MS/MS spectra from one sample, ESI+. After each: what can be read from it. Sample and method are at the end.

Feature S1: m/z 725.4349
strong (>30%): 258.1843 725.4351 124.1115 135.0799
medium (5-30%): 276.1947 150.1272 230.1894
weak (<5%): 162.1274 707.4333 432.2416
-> Small ions: 150.1272 C10H16N+, 135.0799 C9H11O+, 124.1115 C8H14N+. Tentative formulas, best first: C41H61N2O9+ (score 0.33, explains 90%). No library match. Retention time: 420 s.

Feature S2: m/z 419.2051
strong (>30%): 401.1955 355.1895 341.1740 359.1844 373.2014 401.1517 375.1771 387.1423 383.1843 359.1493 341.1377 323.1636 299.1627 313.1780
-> Neutral losses: 2 H2O to 383.1843, C2H4O2 to 359.1844, CH2O2 + H2O to 355.1895. No formula scored well. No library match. Retention time: 424 s.

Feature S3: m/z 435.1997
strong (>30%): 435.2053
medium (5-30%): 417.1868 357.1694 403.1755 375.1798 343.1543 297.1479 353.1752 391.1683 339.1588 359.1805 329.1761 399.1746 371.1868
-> No formula scored well. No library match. Retention time: 426 s.

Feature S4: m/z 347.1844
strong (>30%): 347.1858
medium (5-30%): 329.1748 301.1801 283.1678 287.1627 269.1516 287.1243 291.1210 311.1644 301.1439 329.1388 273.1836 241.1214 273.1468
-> C20H27O5+; most likely C20H26O5 as [M+H]+. No structure assigned. (p = 0.74). Retention time: 428 s.
Peak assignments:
m/z 241.1214 C16H17O2+ loss of C4H10O3
m/z 269.1516 C18H21O2+ loss of C2H6O3
m/z 273.1468 C17H21O3+ loss of C3H6O2
m/z 273.1836 C18H25O2+ loss of C2H2O3
m/z 283.1678 C19H23O2+ loss of CH2O2 + H2O
m/z 287.1627 C18H23O3+ loss of C2H4O2
m/z 291.1210 C16H19O5+ loss of C4H8
m/z 347.1858 C20H27O5+ precursor

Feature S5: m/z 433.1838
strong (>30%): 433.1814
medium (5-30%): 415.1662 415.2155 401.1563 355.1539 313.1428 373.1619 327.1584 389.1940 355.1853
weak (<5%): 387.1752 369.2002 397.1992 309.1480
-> Best ion formula, uncertain: C23H29O8+. A better scan would help confirm this. Retention time: 429 s.

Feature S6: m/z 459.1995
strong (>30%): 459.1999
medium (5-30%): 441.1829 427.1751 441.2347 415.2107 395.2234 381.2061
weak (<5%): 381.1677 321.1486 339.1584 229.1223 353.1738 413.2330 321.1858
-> Best ion formula, uncertain: C25H31O8+. A better scan would help confirm this. Retention time: 429 s.

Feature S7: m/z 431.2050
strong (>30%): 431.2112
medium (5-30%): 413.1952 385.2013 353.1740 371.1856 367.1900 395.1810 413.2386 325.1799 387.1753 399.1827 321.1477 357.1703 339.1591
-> No formula scored well. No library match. Retention time: 433 s.

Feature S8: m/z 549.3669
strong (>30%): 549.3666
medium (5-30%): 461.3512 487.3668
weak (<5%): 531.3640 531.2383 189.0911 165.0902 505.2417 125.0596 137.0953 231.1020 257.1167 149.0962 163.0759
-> Best ion formula, uncertain: C34H49N2O4+. A better scan would help confirm this. (p = 0.81). Retention time: 441 s.
Peak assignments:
m/z 125.0596 C7H9O2+
m/z 165.0902 C10H13O2+
m/z 189.0911 C12H13O2+
m/z 461.3512 C31H45N2O+ loss of C3H4O3
m/z 487.3668 C33H47N2O+ loss of CH2O3
m/z 549.3666 C34H49N2O4+ precursor

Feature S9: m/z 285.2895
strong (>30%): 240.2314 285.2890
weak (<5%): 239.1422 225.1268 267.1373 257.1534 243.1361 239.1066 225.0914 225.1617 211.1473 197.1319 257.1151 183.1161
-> Tentatively N-[3-(Dimethylamino)propyl]dodecanamide, CCCCCCCCCCCC(=O)NCCCN(C)C or a related isomer (C17H36N2O, [M+H]+). (p = 0.66). Retention time: 445 s.
Peak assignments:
m/z 240.2314 C15H30NO+ loss of C2H7N
m/z 285.2890 C17H37N2O+ precursor
Possible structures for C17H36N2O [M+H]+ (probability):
N-[3-(Dimethylamino)propyl]dodecanamide, CCCCCCCCCCCC(=O)NCCCN(C)C 66%
not listed 34%

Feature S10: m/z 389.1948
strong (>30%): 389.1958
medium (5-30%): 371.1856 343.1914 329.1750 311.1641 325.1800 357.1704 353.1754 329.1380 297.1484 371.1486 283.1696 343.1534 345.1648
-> C22H29O6+; most likely C22H28O6 as [M+H]+. No structure assigned. Retention time: 449 s.

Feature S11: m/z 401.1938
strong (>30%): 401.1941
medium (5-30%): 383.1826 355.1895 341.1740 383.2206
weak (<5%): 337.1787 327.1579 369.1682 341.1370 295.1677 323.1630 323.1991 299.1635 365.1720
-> Likely metal adduct ion. (p = 0.54). Retention time: 459 s.

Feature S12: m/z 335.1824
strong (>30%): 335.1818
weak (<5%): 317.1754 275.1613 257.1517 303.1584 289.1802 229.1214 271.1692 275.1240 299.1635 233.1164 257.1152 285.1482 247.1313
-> C17H28NaO5+; most likely C17H28O5 as [M+Na]+. No structure assigned. A better scan would help confirm this. (p = 0.89). Retention time: 464 s.
Peak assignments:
m/z 229.1214 C15H17O2+ loss of C2H11NaO3
m/z 233.1164 C14H17O3+ loss of C3H11NaO2
m/z 247.1313 C15H19O3+ loss of C2H9NaO2
m/z 257.1517 C17H21O2+ loss of H7NaO3
m/z 275.1240 C14H20NaO4+ loss of C3H8O
m/z 275.1613 C15H24NaO3+ loss of C2H4O2
m/z 335.1818 C17H28NaO5+ precursor

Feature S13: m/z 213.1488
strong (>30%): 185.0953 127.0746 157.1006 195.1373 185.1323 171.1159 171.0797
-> Ion formula C12H21O3+; adduct and structure open. A better scan would help confirm this. Retention time: 466 s.

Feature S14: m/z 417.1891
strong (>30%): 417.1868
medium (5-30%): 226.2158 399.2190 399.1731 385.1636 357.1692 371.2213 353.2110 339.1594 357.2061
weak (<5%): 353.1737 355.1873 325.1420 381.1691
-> Best ion formula, uncertain: C23H29O7+. Retention time: 468 s.

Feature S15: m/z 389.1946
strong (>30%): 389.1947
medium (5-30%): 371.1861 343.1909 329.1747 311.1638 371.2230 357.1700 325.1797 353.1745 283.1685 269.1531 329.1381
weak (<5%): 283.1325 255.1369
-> C22H29O6+; most likely C22H28O6 as [M+H]+. No structure assigned. Retention time: 471 s.

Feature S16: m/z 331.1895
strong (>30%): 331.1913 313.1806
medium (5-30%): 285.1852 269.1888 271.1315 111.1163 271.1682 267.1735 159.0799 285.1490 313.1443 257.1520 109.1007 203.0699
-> Neutral losses: C2H4O2 to 271.1682, CH2O2 + H2O to 267.1735. Small ions: 111.1163 C8H15+, 109.1007 C8H13+. No formula scored well. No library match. Retention time: 472 s.

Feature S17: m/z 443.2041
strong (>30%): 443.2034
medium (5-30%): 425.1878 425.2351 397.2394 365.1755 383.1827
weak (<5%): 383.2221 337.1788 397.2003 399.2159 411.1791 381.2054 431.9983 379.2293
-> Best ion formula, uncertain: C25H31O7+. A better scan would help confirm this. Retention time: 475 s.

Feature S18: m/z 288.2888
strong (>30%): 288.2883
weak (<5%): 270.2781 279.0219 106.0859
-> C17H38NO2+; most likely C17H37NO2 as [M+H]+. No structure assigned. (p = 0.88). Retention time: 477 s.
Peak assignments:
m/z 106.0859 C4H12NO2+ loss of C13H26
m/z 270.2781 C17H36NO+ loss of H2O
m/z 288.2883 C17H38NO2+ precursor
Possible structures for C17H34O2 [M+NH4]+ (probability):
Methyl hexadecanoate, CCCCCCCCCCCCCCCC(=O)OC 6%
FA 17:0, CCCCCCCCCCCCCCCCC(=O)O 4%
not listed 90%

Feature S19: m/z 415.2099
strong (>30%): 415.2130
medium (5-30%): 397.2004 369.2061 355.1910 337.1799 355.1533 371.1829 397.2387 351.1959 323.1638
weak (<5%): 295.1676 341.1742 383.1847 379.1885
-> Neutral losses: 2 H2O to 379.1885. No formula scored well. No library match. Retention time: 483 s.

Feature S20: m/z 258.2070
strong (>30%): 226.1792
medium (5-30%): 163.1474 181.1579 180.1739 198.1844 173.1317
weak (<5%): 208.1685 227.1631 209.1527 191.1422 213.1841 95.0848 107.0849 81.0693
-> No formula scored well. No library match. Retention time: 484 s.

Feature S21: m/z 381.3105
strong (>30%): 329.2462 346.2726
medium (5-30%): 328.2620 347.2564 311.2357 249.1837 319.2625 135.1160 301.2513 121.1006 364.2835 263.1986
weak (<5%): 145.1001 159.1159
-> Best ion formula, uncertain: C22H41N2O3+. A better scan would help confirm this. Retention time: 488 s.

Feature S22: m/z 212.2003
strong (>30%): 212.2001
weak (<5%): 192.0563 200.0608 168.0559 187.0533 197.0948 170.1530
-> Best ion formula, uncertain: C13H26NO+. This spectrum alone may not be enough to confirm it. Retention time: 495 s.

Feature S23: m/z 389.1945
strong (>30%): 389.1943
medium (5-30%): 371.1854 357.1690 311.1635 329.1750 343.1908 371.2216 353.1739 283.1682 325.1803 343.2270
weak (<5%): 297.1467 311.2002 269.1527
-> Ion formula C22H29O6+; adduct and structure open. (p = 1.00). Retention time: 497 s.
Peak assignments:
m/z 269.1527 C18H21O2+ loss of C4H8O4
m/z 283.1682 C19H23O2+ loss of C3H6O4
m/z 297.1467 C19H21O3+ loss of C3H8O3
m/z 311.1635 C20H23O3+ loss of C2H6O3
m/z 311.2002 C21H27O2+ loss of CH2O4
m/z 353.1739 C22H25O4+ loss of 2 H2O
m/z 357.1690 C21H25O5+ loss of CH4O
m/z 389.1943 C22H29O6+ precursor

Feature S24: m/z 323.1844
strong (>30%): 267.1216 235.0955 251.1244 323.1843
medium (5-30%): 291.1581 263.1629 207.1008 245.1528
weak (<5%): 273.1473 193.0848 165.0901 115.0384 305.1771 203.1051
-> C18H27O5+; most likely C18H26O5 as [M+H]+. No structure assigned. (p = 0.85). Retention time: 498 s.
Peak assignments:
m/z 207.1008 C12H15O3+ loss of C6H12O2
m/z 235.0955 C13H15O4+ loss of C5H12O
m/z 245.1528 C16H21O2+ loss of C2H6O3
m/z 263.1629 C16H23O3+ loss of C2H4O2
m/z 267.1216 C14H19O5+ loss of C4H8
m/z 273.1473 C17H21O3+ loss of CH6O2
m/z 291.1581 C17H23O4+ loss of CH4O
m/z 323.1843 C18H27O5+ precursor

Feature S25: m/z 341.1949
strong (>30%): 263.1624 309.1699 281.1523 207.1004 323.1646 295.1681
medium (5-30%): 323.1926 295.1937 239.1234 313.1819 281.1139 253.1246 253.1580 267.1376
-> Best ion formula, uncertain: C18H29O6+. Retention time: 499 s.

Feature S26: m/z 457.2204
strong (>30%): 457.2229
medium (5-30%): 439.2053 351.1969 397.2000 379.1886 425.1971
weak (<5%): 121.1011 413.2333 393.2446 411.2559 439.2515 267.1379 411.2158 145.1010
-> Best ion formula, uncertain: C26H33O7+. (p = 0.81). Retention time: 499 s.
Peak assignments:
m/z 121.1011 C9H13+
m/z 145.1010 C11H13+
m/z 379.1886 C24H27O4+ loss of C2H6O3
m/z 397.2000 C24H29O5+ loss of C2H4O2
m/z 411.2158 C25H31O5+ loss of CH2O2
m/z 457.2229 C26H33O7+ precursor

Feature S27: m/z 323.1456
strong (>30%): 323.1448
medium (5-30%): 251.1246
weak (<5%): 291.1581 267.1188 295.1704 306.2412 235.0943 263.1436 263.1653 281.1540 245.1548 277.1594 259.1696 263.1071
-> Best ion formula, uncertain: C15H24NaO6+. A better scan would help confirm this. (p = 0.72). Retention time: 500 s.
Peak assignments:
m/z 251.1246 C12H20NaO4+ loss of C3H4O2
m/z 267.1188 C12H20NaO5+ loss of C3H4O
m/z 323.1448 C15H24NaO6+ precursor

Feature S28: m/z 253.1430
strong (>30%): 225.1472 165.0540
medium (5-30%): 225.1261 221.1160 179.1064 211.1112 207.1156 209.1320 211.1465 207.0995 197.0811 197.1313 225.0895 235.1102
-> Neutral losses: CO to 225.1472, CH4O to 221.1160. Tentative formulas, best first: C14H21O4+ (score 0.59, explains 46%). If right, neutral C14H20O4, [M+H]+. Assuming C14H21O4+: main product ions: 225.1472 C13H21O3+, 221.1160 C13H17O3+, 179.1064 C11H15O2+, 165.0540 C9H9O3+. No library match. Retention time: 509 s.

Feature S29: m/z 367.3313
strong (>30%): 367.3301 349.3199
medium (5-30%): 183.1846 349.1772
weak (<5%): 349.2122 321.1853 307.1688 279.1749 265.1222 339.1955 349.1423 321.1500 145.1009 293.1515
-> Best ion formula, uncertain: C22H43N2O2+. (p = 0.58). Retention time: 511 s.
Peak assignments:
m/z 145.1009 C11H13+
m/z 183.1846 C11H23N2+ loss of C11H20O2
m/z 349.3199 C22H41N2O+ loss of H2O
m/z 367.3301 C22H43N2O2+ precursor

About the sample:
Source given for the study: environmental samples
Acquired on: Q Exactive
This injection: setting: California Current Ecosystem, deep water (>500 m); material: deep seawater dissolved organic matter
Dataset: Refractory Dissolved Organic Matter Project - Lab
Repository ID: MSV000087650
